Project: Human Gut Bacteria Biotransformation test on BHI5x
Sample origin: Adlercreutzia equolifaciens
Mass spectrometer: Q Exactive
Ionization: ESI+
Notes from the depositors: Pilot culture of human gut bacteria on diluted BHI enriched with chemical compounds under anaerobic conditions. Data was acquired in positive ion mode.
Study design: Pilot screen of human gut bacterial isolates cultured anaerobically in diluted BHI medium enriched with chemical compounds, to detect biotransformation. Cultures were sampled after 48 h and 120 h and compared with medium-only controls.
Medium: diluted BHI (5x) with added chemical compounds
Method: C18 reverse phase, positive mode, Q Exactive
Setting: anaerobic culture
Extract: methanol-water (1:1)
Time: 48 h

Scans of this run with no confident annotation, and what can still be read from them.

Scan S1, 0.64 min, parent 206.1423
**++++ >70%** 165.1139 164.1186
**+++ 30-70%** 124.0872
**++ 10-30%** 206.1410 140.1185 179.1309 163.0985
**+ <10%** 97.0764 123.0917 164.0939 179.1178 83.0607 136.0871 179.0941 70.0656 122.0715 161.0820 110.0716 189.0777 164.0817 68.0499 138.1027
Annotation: Precursor loses HCN to 179.1309. Small ions: 165.1139 C8H13N4+, 164.1186 C9H14N3+, 163.0985 C8H11N4+, 124.0872 C6H10N3+, 110.0716 C5H8N3+, 97.0764 C5H9N2+, 83.0607 C4H7N2+, 70.0656 C4H8N+. Formula: undetermined. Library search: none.

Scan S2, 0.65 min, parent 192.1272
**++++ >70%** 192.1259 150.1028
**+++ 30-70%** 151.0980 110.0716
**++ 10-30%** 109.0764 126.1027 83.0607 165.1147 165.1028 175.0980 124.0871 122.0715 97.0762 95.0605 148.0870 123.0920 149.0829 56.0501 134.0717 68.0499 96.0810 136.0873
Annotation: Small ions: 165.1028 C9H13N2O+, 123.0920 C7H11N2+, 56.0501 C3H6N+. Formula: undetermined. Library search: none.

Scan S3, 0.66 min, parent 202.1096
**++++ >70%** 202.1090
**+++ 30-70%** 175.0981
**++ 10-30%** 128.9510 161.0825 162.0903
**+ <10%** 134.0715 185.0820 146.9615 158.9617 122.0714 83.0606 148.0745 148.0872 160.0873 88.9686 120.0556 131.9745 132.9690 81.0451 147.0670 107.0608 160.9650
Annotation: Precursor loses NH3 to 185.0820, HCN to 175.0981. Best ion formula, uncertain: C10H12N5+. Another ion of the same compound would help confirm this.

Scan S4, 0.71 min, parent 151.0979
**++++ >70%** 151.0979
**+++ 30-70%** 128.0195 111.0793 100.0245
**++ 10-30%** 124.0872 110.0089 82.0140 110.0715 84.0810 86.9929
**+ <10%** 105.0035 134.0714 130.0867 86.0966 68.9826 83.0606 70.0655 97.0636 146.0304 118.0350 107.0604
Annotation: Precursor loses NH3 to 134.0714, HCN to 124.0872. Composition C7H11N4+; not identified further. A better scan would help confirm this.

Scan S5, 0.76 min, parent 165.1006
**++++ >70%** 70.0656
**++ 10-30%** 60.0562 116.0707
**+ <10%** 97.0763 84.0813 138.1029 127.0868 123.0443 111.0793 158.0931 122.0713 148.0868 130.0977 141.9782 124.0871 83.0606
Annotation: Likely formula C9H12N2O ([M+H]+, ion C9H13N2O+).

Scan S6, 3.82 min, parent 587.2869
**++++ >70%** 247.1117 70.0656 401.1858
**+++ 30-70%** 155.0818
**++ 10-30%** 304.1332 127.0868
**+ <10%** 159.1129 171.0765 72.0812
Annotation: Likely formula C25H42N6O8S ([M+H]+, ion C25H43N6O8S+).

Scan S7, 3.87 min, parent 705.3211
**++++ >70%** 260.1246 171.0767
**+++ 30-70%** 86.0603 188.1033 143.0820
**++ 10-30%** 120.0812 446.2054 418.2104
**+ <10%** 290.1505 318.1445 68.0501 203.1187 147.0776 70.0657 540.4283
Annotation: Likely formula C31H44N8O11 ([M+H]+, ion C31H45N8O11+).
